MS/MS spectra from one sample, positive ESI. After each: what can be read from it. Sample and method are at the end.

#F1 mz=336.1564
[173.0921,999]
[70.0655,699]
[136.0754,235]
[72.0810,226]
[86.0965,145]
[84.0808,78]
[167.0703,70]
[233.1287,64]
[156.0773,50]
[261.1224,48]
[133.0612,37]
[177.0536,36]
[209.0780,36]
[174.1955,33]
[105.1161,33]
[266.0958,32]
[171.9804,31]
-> Tentatively Tyr-Pro-Gly, NC(Cc1ccc(O)cc1)C(=O)N1CCCC1C(=O)NCC(=O)O or a related isomer (C16H21N3O5, [M+H]+). Eluted at 0.6 min.
Ranked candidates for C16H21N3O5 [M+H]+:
- Tyr-Pro-Gly, NC(Cc1ccc(O)cc1)C(=O)N1CCCC1C(=O)NCC(=O)O (0.70)
- none of these (0.30)
Annotated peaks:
- 70.0655 C4H8N+
- 72.0810 C4H10N+
- 84.0808 C5H10N+
- 86.0965 C5H12N+
- 136.0754 C8H10NO+
- 156.0773 C6H10N3O2+
- 167.0703 C9H11O3+
- 173.0921 C7H13N2O3+
- 233.1287 C13H17N2O2+
- 261.1224 C14H17N2O3+ loss of C2H5NO2

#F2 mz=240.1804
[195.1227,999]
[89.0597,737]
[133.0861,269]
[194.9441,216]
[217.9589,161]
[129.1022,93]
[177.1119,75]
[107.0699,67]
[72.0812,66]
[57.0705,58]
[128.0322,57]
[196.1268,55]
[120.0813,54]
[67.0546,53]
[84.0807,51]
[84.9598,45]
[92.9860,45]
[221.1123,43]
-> Likely formula C10H22O5 ([M+NH4]+, ion C10H26NO5+). Eluted at 0.6 min.
Ranked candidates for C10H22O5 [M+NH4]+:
- 3,6,9,12-Tetraoxatetradecan-1-ol, CCOCCOCCOCCOCCO (0.48)
- none of these (0.52)
Annotated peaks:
- 57.0705 C4H9+
- 67.0546 C5H7+
- 89.0597 C4H9O2+
- 107.0699 C4H11O3+
- 177.1119 C8H17O4+ loss of C2H9NO
- 195.1227 C8H19O5+ loss of C2H7N

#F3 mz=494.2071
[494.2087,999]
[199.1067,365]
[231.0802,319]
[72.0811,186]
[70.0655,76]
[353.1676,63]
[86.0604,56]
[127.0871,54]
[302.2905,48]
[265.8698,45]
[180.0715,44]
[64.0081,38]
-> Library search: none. Formula: undetermined. By mass alone: 127.0871 C6H11N2O+, 86.0604 C4H8NO+, 72.0811 C4H10N+, 70.0655 C4H8N+. Commonly read as 70.0655 (proline immonium), though other structures fit. Eluted at 0.4 min.

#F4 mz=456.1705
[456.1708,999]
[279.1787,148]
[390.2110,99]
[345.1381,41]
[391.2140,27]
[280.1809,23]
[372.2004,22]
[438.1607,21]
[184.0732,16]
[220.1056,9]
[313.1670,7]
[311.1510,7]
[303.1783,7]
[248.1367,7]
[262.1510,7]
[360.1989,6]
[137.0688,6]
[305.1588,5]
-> Likely formula C17H31N5O4S2 ([M+Na]+, ion C17H31N5NaO4S2+). Another ion of the same compound would help confirm this. Eluted at 0.4 min.
Annotated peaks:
- 137.0688 C5H10N2NaO+
- 184.0732 C10H11NNaO+
- 220.1056 C9H15N3NaO2+
- 262.1510 C9H20N5O4+
- 279.1787 C12H24N4NaO2+
- 303.1783 C14H24N4NaO2+
- 311.1510 C12H24N4NaO2S+
- 313.1670 C12H26N4NaO2S+
- 345.1381 C12H26N4NaO2S2+
- 360.1989 C16H27N5NaO3+ loss of CH4OS2
- 390.2110 C17H29N5NaO4+ loss of H2S2
- 438.1607 C17H29N5NaO3S2+ loss of H2O
- 456.1708 precursor

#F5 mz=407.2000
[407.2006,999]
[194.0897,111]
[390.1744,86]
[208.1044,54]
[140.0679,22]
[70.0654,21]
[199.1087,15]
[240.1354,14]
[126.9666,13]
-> Likely formula C16H28N6O5 ([M+Na]+, ion C16H28N6NaO5+). Eluted at 0.4 min.
Annotated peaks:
- 70.0654 C4H8N+
- 140.0679 C5H11NNaO2+
- 194.0897 C7H13N3NaO2+
- 390.1744 C16H25N5NaO5+ loss of NH3
- 407.2006 precursor

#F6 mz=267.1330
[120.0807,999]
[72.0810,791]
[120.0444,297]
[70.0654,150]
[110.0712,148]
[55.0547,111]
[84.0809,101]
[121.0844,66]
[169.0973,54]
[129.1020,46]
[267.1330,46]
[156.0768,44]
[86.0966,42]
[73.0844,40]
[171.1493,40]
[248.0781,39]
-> Likely formula C13H18N2O4 ([M+H]+, ion C13H19N2O4+). Class: Carboxylic acids and derivatives. Eluted at 0.5 min.
Annotated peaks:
- 55.0547 C4H7+
- 70.0654 C4H8N+
- 72.0810 C4H10N+
- 84.0809 C5H10N+
- 86.0966 C5H12N+
- 120.0444 C7H6NO+
- 120.0807 C8H10N+
- 129.1020 C6H13N2O+
- 169.0973 C8H13N2O2+ loss of C5H6O2
- 267.1330 precursor

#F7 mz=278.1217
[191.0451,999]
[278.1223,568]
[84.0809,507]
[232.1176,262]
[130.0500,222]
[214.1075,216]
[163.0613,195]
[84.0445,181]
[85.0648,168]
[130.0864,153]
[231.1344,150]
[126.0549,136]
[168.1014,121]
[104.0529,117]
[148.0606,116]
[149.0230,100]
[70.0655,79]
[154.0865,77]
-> Best ion formula, uncertain: C11H20NO7+. A better scan would help confirm this. Eluted at 0.3 min.
Ranked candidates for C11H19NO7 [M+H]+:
- O=C(CN1CCCC1C(=O)O)C(O)C(O)C(O)CO (0.13)
- N-(1-Deoxy-1-fructosyl)proline, O=C(O)C1CCCN1CC1(O)OC(CO)C(O)C1O (0.08)
- O=C(O)C1CCCN1CC1(O)OCC(O)C(O)C1O (0.06)
- none of these (0.73)
Annotated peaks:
- 70.0655 C4H8N+
- 84.0445 C4H6NO+
- 84.0809 C5H10N+
- 85.0648 C5H9O+
- 126.0549 C6H8NO2+
- 130.0500 C5H8NO3+
- 130.0864 C6H12NO2+
- 148.0606 C5H10NO4+
- 149.0230 C8H5O3+
- 154.0865 C8H12NO2+
- 168.1014 C9H14NO2+
- 214.1075 C10H16NO4+ loss of CH2O2 + H2O
- 232.1176 C10H18NO5+ loss of CH2O2
- 278.1223 precursor

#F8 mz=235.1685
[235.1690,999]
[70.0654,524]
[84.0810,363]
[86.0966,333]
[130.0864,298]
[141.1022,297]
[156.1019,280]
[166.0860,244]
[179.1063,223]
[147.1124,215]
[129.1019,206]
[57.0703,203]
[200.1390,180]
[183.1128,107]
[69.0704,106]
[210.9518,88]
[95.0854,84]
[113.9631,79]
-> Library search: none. Formula: undetermined. Losses from the precursor: C4H8 to 179.1063. By mass alone: 95.0854 C7H11+, 86.0966 C5H12N+, 84.0810 C5H10N+, 70.0654 C4H8N+, 69.0704 C5H9+, 57.0703 C4H9+. Commonly read as 86.0966 (leucine or isoleucine immonium), 84.0810 (lysine or pipecolate immonium), 70.0654 (proline immonium), though other structures fit. Eluted at 0.5 min.

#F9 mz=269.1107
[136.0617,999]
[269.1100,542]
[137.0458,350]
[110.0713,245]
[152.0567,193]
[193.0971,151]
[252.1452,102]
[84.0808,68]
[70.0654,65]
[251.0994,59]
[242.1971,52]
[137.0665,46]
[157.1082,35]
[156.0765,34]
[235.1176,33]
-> Ion formula C10H18N2NaO5+; adduct and structure open. Another ion of the same compound would help confirm this. Eluted at 0.4 min.

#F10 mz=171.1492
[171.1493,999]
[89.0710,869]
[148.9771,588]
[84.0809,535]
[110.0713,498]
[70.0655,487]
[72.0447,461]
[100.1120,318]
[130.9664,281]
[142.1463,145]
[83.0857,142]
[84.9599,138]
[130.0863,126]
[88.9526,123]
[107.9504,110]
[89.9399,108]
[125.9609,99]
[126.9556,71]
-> Likely formula C9H18N2O ([M+H]+, ion C9H19N2O+). Eluted at 0.5 min.
Annotated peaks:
- 70.0655 C4H8N+
- 72.0447 C3H6NO+ loss of C6H13N
- 83.0857 C6H11+ loss of C3H8N2O
- 84.0809 C5H10N+ loss of C4H9NO
- 89.0710 C3H9N2O+ loss of C6H10
- 100.1120 C6H14N+ loss of C3H5NO
- 171.1493 precursor

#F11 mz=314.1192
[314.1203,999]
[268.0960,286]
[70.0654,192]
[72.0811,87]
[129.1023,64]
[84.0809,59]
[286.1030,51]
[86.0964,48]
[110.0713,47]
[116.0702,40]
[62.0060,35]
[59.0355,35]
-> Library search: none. Candidate ion formulas, none certain: C18H17FNO3+ 0.34. By mass alone: 116.0702 C5H10NO2+, 86.0964 C5H12N+, 84.0809 C5H10N+, 72.0811 C4H10N+, 70.0654 C4H8N+. Commonly read as 86.0964 (leucine or isoleucine immonium), 84.0809 (lysine or pipecolate immonium), 70.0654 (proline immonium), though other structures fit. Eluted at 0.5 min.

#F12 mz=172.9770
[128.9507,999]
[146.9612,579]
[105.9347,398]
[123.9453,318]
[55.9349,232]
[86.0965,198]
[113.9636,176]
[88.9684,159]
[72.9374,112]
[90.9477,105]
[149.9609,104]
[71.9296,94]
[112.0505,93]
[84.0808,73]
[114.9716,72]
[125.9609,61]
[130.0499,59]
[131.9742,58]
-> Likely inorganic or metal-containing ion. Eluted at 0.4 min.

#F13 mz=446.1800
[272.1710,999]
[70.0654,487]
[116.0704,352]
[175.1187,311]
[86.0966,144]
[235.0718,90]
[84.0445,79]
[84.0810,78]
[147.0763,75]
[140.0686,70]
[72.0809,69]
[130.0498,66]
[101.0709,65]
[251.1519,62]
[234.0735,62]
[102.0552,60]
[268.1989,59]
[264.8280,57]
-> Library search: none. Formula: undetermined. By mass alone: 147.0763 C5H11N2O3+, 130.0498 C5H8NO3+, 116.0704 C5H10NO2+, 102.0552 C4H8NO2+, 101.0709 C4H9N2O+, 86.0966 C5H12N+, 84.0810 C5H10N+, 84.0445 C4H6NO+, 72.0809 C4H10N+, 70.0654 C4H8N+. Commonly read as 70.0654 (proline immonium), though other structures fit. Eluted at 0.5 min.

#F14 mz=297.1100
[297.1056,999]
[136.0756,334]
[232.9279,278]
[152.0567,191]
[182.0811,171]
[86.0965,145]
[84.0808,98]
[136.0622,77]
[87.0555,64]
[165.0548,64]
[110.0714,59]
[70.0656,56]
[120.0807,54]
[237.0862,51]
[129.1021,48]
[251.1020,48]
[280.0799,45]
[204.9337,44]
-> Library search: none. Formula: undetermined. By mass alone: 120.0807 C8H10N+, 87.0555 C3H7N2O+, 86.0965 C5H12N+, 84.0808 C5H10N+, 70.0656 C4H8N+. Commonly read as 120.0807 (phenylalanine immonium), 86.0965 (leucine or isoleucine immonium), 84.0808 (lysine or pipecolate immonium), though other structures fit. Eluted at 0.5 min.

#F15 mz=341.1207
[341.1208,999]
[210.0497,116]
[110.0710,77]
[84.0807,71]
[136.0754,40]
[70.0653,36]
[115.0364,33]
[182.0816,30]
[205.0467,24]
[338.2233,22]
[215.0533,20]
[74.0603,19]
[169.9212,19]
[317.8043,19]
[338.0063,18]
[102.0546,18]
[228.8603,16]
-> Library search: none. Candidate ion formulas, none certain: C12H17N6O6+ 0.10. By mass alone: 110.0710 C5H8N3+, 102.0546 C4H8NO2+, 84.0807 C5H10N+, 74.0603 C3H8NO+, 70.0653 C4H8N+. Commonly read as 110.0710 (histidine immonium), 84.0807 (lysine or pipecolate immonium), 70.0653 (proline immonium), though other structures fit. Eluted at 0.5 min.

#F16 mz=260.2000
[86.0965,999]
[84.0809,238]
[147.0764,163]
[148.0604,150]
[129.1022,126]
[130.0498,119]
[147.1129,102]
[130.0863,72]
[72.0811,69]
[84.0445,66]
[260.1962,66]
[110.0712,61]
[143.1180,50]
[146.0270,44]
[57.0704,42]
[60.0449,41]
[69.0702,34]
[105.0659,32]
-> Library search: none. Candidate ion formulas, none certain: C17H26NO+ 0.44. By mass alone: 86.0965 C5H12N+, 84.0809 C5H10N+, 84.0445 C4H6NO+, 72.0811 C4H10N+. Commonly read as 86.0965 (leucine or isoleucine immonium), 84.0809 (lysine or pipecolate immonium), though other structures fit. Eluted at 0.4 min.

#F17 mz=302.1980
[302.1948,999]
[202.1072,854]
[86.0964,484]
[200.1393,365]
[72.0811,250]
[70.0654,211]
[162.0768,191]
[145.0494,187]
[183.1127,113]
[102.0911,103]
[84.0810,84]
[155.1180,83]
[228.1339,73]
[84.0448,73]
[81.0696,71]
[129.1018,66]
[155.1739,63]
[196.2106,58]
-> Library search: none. Formula: undetermined. By mass alone: 155.1180 C8H15N2O+, 86.0964 C5H12N+, 84.0810 C5H10N+, 84.0448 C4H6NO+, 81.0696 C6H9+, 72.0811 C4H10N+, 70.0654 C4H8N+. Commonly read as 86.0964 (leucine or isoleucine immonium), 70.0654 (proline immonium), though other structures fit. Eluted at 0.6 min.

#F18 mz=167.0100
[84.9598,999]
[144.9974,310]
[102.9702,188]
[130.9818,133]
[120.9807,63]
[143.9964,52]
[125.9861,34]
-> Likely inorganic or metal-containing ion. Eluted at 0.4 min.

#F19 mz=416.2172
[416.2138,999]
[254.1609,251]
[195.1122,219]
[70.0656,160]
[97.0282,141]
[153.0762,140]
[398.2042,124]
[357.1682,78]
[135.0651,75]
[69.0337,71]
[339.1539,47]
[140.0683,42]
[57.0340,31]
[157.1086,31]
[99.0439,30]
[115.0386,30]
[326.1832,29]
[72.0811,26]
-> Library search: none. Formula: undetermined. By mass alone: 115.0386 C5H7O3+, 72.0811 C4H10N+, 70.0656 C4H8N+, 69.0337 C4H5O+, 57.0340 C3H5O+. Commonly read as 70.0656 (proline immonium), though other structures fit. Eluted at 0.4 min.

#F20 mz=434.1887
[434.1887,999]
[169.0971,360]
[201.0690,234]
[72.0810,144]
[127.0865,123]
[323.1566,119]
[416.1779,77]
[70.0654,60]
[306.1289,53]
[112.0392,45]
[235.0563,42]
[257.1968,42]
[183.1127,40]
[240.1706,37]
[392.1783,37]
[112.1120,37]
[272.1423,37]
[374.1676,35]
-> Likely formula C17H31N5O4S2 ([M+H]+, ion C17H32N5O4S2+). Eluted at 0.4 min.
Annotated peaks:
- 70.0654 C4H8N+
- 72.0810 C4H10N+
- 112.0392 C5H6NO2+
- 112.1120 C7H14N+
- 127.0865 C6H11N2O+
- 169.0971 C8H13N2O2+
- 183.1127 C9H15N2O2+
- 240.1706 C12H22N3O2+
- 257.1968 C12H25N4O2+
- 272.1423 C12H22N3O2S+
- 306.1289 C12H24N3O2S2+
- 323.1566 C12H27N4O2S2+
- 374.1676 C15H28N5O2S2+ loss of C2H4O2
- 392.1783 C15H30N5O3S2+ loss of C2H2O
- 416.1779 C17H30N5O3S2+ loss of H2O
- 434.1887 precursor

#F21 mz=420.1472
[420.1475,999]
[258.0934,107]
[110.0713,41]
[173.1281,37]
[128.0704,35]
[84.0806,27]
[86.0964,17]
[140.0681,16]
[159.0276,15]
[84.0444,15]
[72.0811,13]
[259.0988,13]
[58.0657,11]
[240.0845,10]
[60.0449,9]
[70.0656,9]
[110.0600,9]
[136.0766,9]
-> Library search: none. Formula: undetermined. Losses from the precursor: C6H10O5 to 258.0934. By mass alone: 86.0964 C5H12N+, 84.0806 C5H10N+, 84.0444 C4H6NO+, 72.0811 C4H10N+, 70.0656 C4H8N+, 60.0449 C2H6NO+, 58.0657 C3H8N+. Commonly read as 86.0964 (leucine or isoleucine immonium), 84.0806 (lysine or pipecolate immonium), though other structures fit. Eluted at 0.4 min.

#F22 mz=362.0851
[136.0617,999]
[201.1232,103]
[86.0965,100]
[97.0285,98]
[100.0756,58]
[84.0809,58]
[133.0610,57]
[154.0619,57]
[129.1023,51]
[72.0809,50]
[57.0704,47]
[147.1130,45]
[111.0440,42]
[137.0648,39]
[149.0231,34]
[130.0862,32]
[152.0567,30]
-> Likely formula C11H16N5O7P ([M+H]+, ion C11H17N5O7P+). Eluted at 0.4 min.
Ranked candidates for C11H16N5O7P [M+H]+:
- COP(=O)(O)OCC1OC(n2cnc3c(N)ncnc32)C(O)C1O (0.21)
- 2'-O-methyladenosine 5'-monophosphate, COC1C(O)C(COP(=O)(O)O)OC1n1cnc2c(N)ncnc21 (0.04)
- none of these (0.75)
Annotated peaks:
- 57.0704 C4H9+
- 72.0809 C4H10N+
- 84.0809 C5H10N+
- 86.0965 C5H12N+
- 97.0285 C5H5O2+
- 100.0756 C5H10NO+
- 111.0440 C6H7O2+
- 129.1023 C6H13N2O+
- 133.0610 C4H9N2O3+
- 136.0617 C5H6N5+
- 201.1232 C9H17N2O3+

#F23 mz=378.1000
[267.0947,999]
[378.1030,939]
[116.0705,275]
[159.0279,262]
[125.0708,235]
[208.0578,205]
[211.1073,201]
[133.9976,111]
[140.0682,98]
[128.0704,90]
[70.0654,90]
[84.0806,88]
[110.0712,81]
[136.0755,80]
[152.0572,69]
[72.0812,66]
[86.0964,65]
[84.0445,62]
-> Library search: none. Formula: undetermined. By mass alone: 116.0705 C5H10NO2+, 110.0712 C5H8N3+, 86.0964 C5H12N+, 84.0806 C5H10N+, 84.0445 C4H6NO+, 72.0812 C4H10N+, 70.0654 C4H8N+. Eluted at 0.4 min.

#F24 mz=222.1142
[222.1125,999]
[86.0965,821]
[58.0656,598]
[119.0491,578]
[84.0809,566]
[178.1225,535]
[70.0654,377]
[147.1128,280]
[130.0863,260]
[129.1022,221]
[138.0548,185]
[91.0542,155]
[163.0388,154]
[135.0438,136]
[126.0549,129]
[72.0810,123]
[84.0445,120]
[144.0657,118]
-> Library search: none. Formula: undetermined. By mass alone: 147.1128 C6H15N2O2+, 144.0657 C6H10NO3+, 91.0542 C7H7+, 86.0965 C5H12N+, 84.0809 C5H10N+, 84.0445 C4H6NO+, 72.0810 C4H10N+, 70.0654 C4H8N+, 58.0656 C3H8N+. Commonly read as 91.0542 (benzyl or tropylium), 86.0965 (leucine or isoleucine immonium), 84.0809 (lysine or pipecolate immonium), though other structures fit. Eluted at 0.4 min.

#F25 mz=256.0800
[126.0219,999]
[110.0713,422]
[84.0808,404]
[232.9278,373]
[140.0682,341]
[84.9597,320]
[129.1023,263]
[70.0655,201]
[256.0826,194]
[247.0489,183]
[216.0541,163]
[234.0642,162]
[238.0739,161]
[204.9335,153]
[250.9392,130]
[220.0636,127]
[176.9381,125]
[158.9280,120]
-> Best ion formula, uncertain: C11H14NO6+. A better scan would help confirm this. Much of the strong signal is not assigned to this ion. Eluted at 0.4 min.

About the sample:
Source: Mus musculus
MS platform: Q Exactive
Preparation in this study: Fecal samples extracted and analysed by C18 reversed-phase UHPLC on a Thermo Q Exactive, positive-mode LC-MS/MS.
Sample: time: before sleep disruption; material: feces; strain: C57BL/6N; method: C18 RP UHPLC, Q Exactive, positive mode; latitude and longitude as deposited: 42.06 N, 87.67 W; treatment: control (no sleep disruption); medium: high-fat diet
Project: ONR MouseStudy
Accession: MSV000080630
